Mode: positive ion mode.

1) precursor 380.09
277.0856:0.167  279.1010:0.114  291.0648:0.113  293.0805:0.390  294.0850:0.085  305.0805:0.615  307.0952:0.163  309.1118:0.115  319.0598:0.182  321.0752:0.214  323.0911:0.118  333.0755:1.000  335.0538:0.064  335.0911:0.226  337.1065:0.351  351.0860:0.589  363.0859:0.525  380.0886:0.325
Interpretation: Likely metal adduct ion. Retention time: 239 s.

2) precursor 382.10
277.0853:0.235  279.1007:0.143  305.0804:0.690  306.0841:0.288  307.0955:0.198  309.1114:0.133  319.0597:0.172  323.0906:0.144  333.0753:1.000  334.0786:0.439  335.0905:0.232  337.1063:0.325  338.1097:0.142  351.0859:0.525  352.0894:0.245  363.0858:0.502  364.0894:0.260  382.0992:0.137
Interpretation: Likely formula C21H16O7 ([M+H]+, ion C21H17O7+). The selected precursor is its M+1 isotope peak. Retention time: 238 s.

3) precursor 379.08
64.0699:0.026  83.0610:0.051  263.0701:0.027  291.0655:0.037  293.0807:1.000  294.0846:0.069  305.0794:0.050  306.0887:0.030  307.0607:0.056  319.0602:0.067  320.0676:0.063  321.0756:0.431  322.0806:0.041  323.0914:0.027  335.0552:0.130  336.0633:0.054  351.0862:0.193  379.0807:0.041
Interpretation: Fragments with one fitting formula: 83.0610 C4H7N2+. No confident formula. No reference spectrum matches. Retention time: 240 s.

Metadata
Source: Euphorbiaceae
Acquired on: Q-Exactive Plus
Preparation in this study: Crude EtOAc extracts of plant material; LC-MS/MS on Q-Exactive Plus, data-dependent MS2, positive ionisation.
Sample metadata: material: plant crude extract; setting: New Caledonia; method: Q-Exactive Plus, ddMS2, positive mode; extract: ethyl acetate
Data set: New Caledonian Euphorbiaceae part2
